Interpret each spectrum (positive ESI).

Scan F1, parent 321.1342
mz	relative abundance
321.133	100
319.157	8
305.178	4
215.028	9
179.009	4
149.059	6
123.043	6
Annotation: Tentative composition C17H21O6+. This scan alone may not settle the call. It comes off at 4.1 min.

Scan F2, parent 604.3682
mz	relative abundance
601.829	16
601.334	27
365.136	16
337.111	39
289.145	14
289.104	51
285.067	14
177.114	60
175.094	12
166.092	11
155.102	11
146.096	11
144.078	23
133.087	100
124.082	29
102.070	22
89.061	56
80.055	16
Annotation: Small ions: 89.061 C4H9O2+. Possible markers: 89.061 (polyethylene glycol unit). No formula scored well. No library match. It comes off at 4.1 min.

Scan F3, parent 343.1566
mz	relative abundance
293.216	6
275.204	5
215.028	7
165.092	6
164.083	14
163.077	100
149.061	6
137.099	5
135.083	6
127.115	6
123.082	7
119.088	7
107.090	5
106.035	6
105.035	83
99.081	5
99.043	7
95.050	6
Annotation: Tentatively Di(propylene glycol) dibenzoate, CC(COCC(C)OC(=O)c1ccccc1)OC(=O)c1ccccc1 (C20H22O5, [M+H]+). Confidence 0.59. It comes off at 4.3 min.
Peak assignments: 95.050 C6H7O+ | 99.043 C5H7O2+ | 99.081 C6H11O+ | 105.035 C7H5O+ | 123.082 C8H11O+ | 149.061 C9H9O2+ | 163.077 C10H11O2+ | 165.092 C10H13O2+
Possible structures for C20H22O5 [M+H]+ (probability): 59% Di(propylene glycol) dibenzoate, CC(COCC(C)OC(=O)c1ccccc1)OC(=O)c1ccccc1 | 11% 2-(2-benzoyloxypropoxy)propyl benzoate, CC(COC(=O)c1ccccc1)OCC(C)OC(=O)c1ccccc1 | 10% 3-(3-benzoyloxypropoxy)propyl benzoate, O=C(OCCCOCCCOC(=O)c1ccccc1)c1ccccc1 | 9% 2-(1-benzoyloxypropan-2-yloxy)propyl benzoate, CC(COC(=O)c1ccccc1)OC(C)COC(=O)c1ccccc1 | 11% none of these

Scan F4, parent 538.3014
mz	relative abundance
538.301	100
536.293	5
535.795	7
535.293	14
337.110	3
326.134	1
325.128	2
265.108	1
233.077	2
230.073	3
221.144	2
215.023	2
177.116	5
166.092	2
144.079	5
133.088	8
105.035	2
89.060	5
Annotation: Tentative composition C26H45NNaO9+. This ion alone may not settle the call. Confidence 0.53. It comes off at 4.0 min.
Peak assignments: 89.060 C4H9O2+ | 105.035 C7H5O+ | 144.079 C8H11NNa+ | 233.077 C11H14NaO4+ | 538.301 precursor

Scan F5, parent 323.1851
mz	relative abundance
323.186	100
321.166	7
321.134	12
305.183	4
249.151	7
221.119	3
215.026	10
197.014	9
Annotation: Tentative composition C18H27O5+. This scan alone may not settle the call. It comes off at 4.1 min.

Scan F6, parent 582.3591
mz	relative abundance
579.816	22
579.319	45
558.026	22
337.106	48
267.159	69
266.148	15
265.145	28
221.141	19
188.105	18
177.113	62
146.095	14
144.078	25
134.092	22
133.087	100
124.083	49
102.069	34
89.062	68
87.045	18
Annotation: Tentative composition C38H48NO4+. This ion alone may not settle the call. Confidence 0.68. It comes off at 4.1 min.
Peak assignments: 87.045 C4H7O2+ | 265.145 C15H21O4+ | 267.159 C15H23O4+

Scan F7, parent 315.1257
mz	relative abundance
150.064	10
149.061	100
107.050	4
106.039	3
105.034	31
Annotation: Likely Diethylene glycol dibenzoate, O=C(OCCOCCOC(=O)c1ccccc1)c1ccccc1 or a close isomer (C18H18O5, [M+H]+). Confidence 0.89. It comes off at 4.1 min.
Peak assignments: 105.034 C7H5O+ | 149.061 C9H9O2+
Possible structures for C18H18O5 [M+H]+ (probability): 48% Diethylene glycol dibenzoate, O=C(OCCOCCOC(=O)c1ccccc1)c1ccccc1 | 52% none of these

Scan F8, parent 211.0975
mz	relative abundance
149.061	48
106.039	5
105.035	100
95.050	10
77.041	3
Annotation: [M+H]+ of C11H14O4, probably 2-(2-Hydroxyethoxy)ethyl benzoate, O=C(OCCOCCO)c1ccccc1. Confidence 0.75. It comes off at 4.0 min.
Peak assignments: 95.050 C6H7O+ | 105.035 C7H5O+ benzoyl | 149.061 C9H9O2+
Possible structures for C11H14O4 [M+H]+ (probability): 75% 2-(2-Hydroxyethoxy)ethyl benzoate, O=C(OCCOCCO)c1ccccc1 | 25% none of these

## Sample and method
Species: Homo sapiens
Instrument: maXis
Preparation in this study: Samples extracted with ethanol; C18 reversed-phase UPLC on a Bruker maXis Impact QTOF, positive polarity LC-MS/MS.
Material: skin swab
Clinical group: healthy late preterm infant
Method: C18 RP-UPLC maXis Impact positive mode
Keywords: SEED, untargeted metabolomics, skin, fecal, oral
